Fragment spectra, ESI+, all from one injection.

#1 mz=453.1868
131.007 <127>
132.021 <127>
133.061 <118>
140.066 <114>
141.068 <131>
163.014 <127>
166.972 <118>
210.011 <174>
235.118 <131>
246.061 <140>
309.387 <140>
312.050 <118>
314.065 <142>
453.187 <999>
Ion formula probably C24H30NaO7+. This ion alone may not settle the call. tR 5.9 min.

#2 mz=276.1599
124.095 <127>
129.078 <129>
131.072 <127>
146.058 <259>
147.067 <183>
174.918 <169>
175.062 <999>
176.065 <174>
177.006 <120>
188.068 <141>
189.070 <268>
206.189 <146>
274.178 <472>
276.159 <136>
Ion C16H22NO3+, likely [M+H]+ of C16H21NO3; structure open. tR 10.3 min.

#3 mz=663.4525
147.112 <120>
381.301 <120>
382.301 <142>
439.202 <145> C26H32O4P+
440.207 <330>
495.266 <999> C30H40O4P+ (C12H24 lost)
496.270 <241>
497.270 <156>
551.324 <815> C34H48O4P+ (C8H16 lost)
552.330 <233>
607.391 <454> C38H56O4P+ (C4H8 lost)
608.397 <259>
609.412 <122>
663.461 <148>
[M+H]+ of C42H63O4P; a weak lead is Tris(2,4-di-tert-butylphenyl)phosphate, CC(C)(C)c1ccc(OP(=O)(Oc2ccc(C(C)(C)C)cc2C(C)(C)C)Oc2ccc(C(C)(C)C)cc2C(C)(C)C)c(C(C)(C)C)c1 or something close to it. Likely class: Organic phosphoric acids and derivatives. tR 9.3 min.
Ranked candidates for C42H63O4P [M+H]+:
Tris(2,4-di-tert-butylphenyl)phosphate, CC(C)(C)c1ccc(OP(=O)(Oc2ccc(C(C)(C)C)cc2C(C)(C)C)Oc2ccc(C(C)(C)C)cc2C(C)(C)C)c(C(C)(C)C)c1 0.21
tris(2,6-ditert-butylphenyl) phosphate, CC(C)(C)c1cccc(C(C)(C)C)c1OP(=O)(Oc1c(C(C)(C)C)cccc1C(C)(C)C)Oc1c(C(C)(C)C)cccc1C(C)(C)C 0.03
none of these 0.76

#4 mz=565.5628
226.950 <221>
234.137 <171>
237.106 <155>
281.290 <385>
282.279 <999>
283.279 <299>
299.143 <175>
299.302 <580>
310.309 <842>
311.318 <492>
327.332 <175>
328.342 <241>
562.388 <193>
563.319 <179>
The ion is C36H73N2O2+. This scan alone may not settle the call. Some main peaks are unassigned, so the spectrum may be mixed. tR 10.7 min.

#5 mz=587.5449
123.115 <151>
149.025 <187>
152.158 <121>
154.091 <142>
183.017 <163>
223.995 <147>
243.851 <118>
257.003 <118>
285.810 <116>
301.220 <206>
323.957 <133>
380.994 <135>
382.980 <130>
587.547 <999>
Ion formula probably C36H72N2NaO2+. This ion alone may not settle the call. Some main peaks are unassigned, so the spectrum may be mixed. tR 10.5 min.

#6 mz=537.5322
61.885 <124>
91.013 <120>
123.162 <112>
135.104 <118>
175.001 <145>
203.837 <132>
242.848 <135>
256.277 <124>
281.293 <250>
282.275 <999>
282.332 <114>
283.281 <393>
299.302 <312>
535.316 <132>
Ion formula probably C34H69N2O2+. Some main peaks are unassigned, so the spectrum may be mixed. tR 10.6 min.

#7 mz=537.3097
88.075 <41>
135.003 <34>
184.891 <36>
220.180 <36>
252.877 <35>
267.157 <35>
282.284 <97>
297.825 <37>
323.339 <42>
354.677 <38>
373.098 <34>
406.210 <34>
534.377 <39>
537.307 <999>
Ion formula probably C31H47NaO4P+. This ion alone may not settle the call. tR 9.6 min.

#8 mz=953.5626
164.007 <100> C2H8NNaO4P+
216.003 <106>
287.265 <93>
325.277 <195>
389.828 <104>
444.168 <90>
445.238 <258>
446.234 <104>
447.236 <93>
466.312 <117>
488.274 <999>
489.279 <156>
838.084 <113>
897.355 <122>
Ion formula probably C44H88N2NaO14P2+. This ion alone may not settle the call. tR 6.6 min.

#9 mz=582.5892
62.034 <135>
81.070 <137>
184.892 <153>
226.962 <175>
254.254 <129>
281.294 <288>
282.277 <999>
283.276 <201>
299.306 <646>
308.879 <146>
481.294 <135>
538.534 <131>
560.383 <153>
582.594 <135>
Ion formula probably C36H76N3O2+. This ion alone may not settle the call. tR 10.7 min.

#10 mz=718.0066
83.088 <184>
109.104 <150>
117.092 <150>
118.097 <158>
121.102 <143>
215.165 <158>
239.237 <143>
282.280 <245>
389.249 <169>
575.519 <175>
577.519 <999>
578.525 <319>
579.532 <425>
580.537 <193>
Low-mass fragments fit 121.102 C9H13+, 118.097 C4H12N3O+, 117.092 C6H13O2+. tR 9.4 min.

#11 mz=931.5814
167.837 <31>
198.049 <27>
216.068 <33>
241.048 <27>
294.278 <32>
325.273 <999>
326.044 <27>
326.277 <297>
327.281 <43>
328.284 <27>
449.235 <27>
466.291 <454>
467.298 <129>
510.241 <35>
Ion formula probably C44H89N2O14P2+. Likely class: Glycerophospholipids. tR 6.5 min.

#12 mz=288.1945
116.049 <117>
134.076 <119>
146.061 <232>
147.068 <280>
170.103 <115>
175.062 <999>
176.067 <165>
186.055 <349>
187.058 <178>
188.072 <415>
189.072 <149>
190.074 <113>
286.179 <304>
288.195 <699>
The ion is C18H26NO2+. This scan alone may not settle the call. tR 9.0 min.

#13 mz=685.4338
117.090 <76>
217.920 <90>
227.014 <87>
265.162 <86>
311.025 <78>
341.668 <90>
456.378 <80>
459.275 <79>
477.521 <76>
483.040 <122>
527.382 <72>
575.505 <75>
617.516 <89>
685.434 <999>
The ion is C42H63NaO4P+. This ion alone may not settle the call. tR 8.2 min.

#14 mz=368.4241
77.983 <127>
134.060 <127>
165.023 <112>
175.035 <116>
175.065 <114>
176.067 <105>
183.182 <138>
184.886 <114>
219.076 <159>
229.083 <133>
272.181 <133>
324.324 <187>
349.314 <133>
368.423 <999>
Ion formula probably C25H54N+. This scan alone may not settle the call. Some main peaks are unassigned, so the spectrum may be mixed. tR 11.6 min.

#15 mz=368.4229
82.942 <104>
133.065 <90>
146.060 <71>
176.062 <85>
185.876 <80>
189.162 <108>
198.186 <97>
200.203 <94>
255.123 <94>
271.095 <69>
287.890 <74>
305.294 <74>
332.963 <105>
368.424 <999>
Ion formula probably C25H54N+. This scan alone may not settle the call. tR 10.8 min.

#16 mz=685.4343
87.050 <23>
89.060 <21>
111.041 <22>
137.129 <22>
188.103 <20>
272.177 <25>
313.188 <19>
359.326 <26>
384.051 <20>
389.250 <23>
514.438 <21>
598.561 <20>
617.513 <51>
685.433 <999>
The ion is C42H63NaO4P+. This ion alone may not settle the call. tR 9.5 min.

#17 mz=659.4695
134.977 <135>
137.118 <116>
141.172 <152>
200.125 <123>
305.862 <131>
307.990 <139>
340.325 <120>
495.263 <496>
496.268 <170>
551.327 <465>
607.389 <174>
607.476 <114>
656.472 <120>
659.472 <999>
Unassigned. tR 9.6 min.

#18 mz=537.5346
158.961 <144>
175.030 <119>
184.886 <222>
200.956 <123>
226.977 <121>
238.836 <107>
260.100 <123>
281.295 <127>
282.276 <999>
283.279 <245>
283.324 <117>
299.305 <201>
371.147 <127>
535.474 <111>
Ion formula probably C34H69N2O2+. Some main peaks are unassigned, so the spectrum may be mixed. tR 11.2 min.

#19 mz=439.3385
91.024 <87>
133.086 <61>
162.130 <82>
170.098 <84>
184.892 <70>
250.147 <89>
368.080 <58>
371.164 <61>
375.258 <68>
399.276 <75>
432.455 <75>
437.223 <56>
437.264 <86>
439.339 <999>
Ion formula probably C24H48NaO5+. This ion alone may not settle the call. tR 9.7 min.

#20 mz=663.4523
439.199 <200> C26H32O4P+
475.052 <114>
495.262 <999> C30H40O4P+ (C12H24 lost)
496.268 <363>
497.263 <130>
538.470 <116>
551.327 <401> C34H48O4P+ (C8H16 lost)
552.335 <300>
553.319 <154>
607.388 <594> C38H56O4P+ (C4H8 lost)
607.490 <109>
608.384 <300>
661.448 <117>
663.446 <261> C42H64O4P+ precursor
[M+H]+ of C42H63O4P; best candidate, uncertain: Tris(2,4-di-tert-butylphenyl)phosphate, CC(C)(C)c1ccc(OP(=O)(Oc2ccc(C(C)(C)C)cc2C(C)(C)C)Oc2ccc(C(C)(C)C)cc2C(C)(C)C)c(C(C)(C)C)c1. Likely class: Organic phosphoric acids and derivatives. tR 8.8 min.
Ranked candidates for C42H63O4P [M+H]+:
Tris(2,4-di-tert-butylphenyl)phosphate, CC(C)(C)c1ccc(OP(=O)(Oc2ccc(C(C)(C)C)cc2C(C)(C)C)Oc2ccc(C(C)(C)C)cc2C(C)(C)C)c(C(C)(C)C)c1 0.52
tris(2,6-ditert-butylphenyl) phosphate, CC(C)(C)c1cccc(C(C)(C)C)c1OP(=O)(Oc1c(C(C)(C)C)cccc1C(C)(C)C)Oc1c(C(C)(C)C)cccc1C(C)(C)C 0.09
none of these 0.39

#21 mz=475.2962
198.873 <61>
201.912 <63>
251.046 <999>
252.049 <174>
307.108 <971> C16H20O4P+ (C12H24 lost)
308.109 <165>
363.170 <708> C20H28O4P+ (C8H16 lost)
363.817 <63>
364.181 <94>
364.218 <66>
365.181 <63>
419.230 <153> C24H36O4P+ (C4H8 lost)
473.299 <66>
473.334 <86>
Ion formula probably C28H44O4P+. This scan alone may not settle the call. tR 8.4 min.
Ranked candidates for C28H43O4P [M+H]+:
CC(C)(C)CC(C)(C)c1ccc(OP(=O)(O)Oc2ccc(C(C)(C)CC(C)(C)C)cc2)cc1 0.13
bis(4-tert-butylphenyl) 2-ethylhexyl phosphate, CCCCC(CC)COP(=O)(Oc1ccc(C(C)(C)C)cc1)Oc1ccc(C(C)(C)C)cc1 0.04
bis(4-octylphenyl) hydrogen phosphate, CCCCCCCCc1ccc(OP(=O)(O)Oc2ccc(CCCCCCCC)cc2)cc1 0.03
none of these 0.80

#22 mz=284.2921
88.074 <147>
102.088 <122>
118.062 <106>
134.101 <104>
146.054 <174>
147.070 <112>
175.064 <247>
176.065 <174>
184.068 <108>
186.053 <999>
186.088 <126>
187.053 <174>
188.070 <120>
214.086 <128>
Ion formula probably C18H38NO+. This scan alone may not settle the call. Some main peaks are unassigned, so the spectrum may be mixed. tR 9.2 min.

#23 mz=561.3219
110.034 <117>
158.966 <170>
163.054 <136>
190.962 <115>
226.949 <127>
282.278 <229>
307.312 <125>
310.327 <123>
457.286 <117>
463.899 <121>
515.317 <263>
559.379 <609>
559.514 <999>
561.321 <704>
Precursor loses CH2O2 to 515.317. Low-mass fragments fit 110.034 C4H4N3O+. tR 11.8 min.

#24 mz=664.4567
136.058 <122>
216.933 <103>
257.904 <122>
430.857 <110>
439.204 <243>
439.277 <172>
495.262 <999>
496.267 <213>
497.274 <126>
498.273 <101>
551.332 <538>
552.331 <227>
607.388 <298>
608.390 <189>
Ion formula probably C42H64O4P+. The selected precursor is its M+1 isotope peak. tR 8.7 min.

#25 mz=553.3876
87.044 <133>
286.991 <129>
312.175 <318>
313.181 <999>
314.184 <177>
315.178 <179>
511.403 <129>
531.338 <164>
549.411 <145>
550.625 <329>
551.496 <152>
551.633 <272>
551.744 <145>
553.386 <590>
Ion formula probably C33H54NaO5+. This scan alone may not settle the call. Some main peaks are unassigned, so the spectrum may be mixed. tR 10.9 min.

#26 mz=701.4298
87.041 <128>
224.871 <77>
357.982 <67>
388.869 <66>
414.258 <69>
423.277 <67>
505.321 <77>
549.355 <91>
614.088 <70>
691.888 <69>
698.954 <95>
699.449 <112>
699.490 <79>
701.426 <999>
Ion formula probably C40H61O10+. This scan alone may not settle the call. tR 10.9 min.

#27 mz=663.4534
87.040 <344>
284.815 <171>
439.201 <375> C26H32O4P+
440.203 <166>
495.266 <999> C30H40O4P+ (C12H24 lost)
496.272 <604>
497.278 <168>
498.277 <160>
551.324 <521> C34H48O4P+ (C8H16 lost)
552.331 <213>
607.391 <505> C38H56O4P+ (C4H8 lost)
608.401 <368>
661.456 <604>
663.462 <162>
Ion C42H64O4P+, likely [M+H]+ of C42H63O4P; structure open. tR 10.0 min.
Ranked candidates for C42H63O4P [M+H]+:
Tris(2,4-di-tert-butylphenyl)phosphate, CC(C)(C)c1ccc(OP(=O)(Oc2ccc(C(C)(C)C)cc2C(C)(C)C)Oc2ccc(C(C)(C)C)cc2C(C)(C)C)c(C(C)(C)C)c1 0.21
tris(2,6-ditert-butylphenyl) phosphate, CC(C)(C)c1cccc(C(C)(C)C)c1OP(=O)(Oc1c(C(C)(C)C)cccc1C(C)(C)C)Oc1c(C(C)(C)C)cccc1C(C)(C)C 0.07
none of these 0.72

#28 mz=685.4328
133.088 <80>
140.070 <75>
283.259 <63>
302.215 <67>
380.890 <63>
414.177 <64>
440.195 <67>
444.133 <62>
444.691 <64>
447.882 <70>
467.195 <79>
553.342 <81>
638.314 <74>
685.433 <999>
The ion is C42H63NaO4P+. This ion alone may not settle the call. tR 8.8 min.

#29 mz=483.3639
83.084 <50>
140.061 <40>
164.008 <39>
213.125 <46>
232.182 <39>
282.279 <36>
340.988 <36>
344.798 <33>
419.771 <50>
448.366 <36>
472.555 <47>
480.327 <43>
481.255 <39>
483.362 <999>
Ion formula probably C26H52NaO6+. This ion alone may not settle the call. tR 9.7 min.

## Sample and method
Source given for the study: Homo sapiens
Mass spectrometer: maXis
Preparation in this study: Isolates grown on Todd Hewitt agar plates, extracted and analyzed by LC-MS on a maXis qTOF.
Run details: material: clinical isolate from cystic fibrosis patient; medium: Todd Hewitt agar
Project: CF Strains Todd Hewitt Agar
Keywords: Cystic fibrosis, bacterial isolates
Accession: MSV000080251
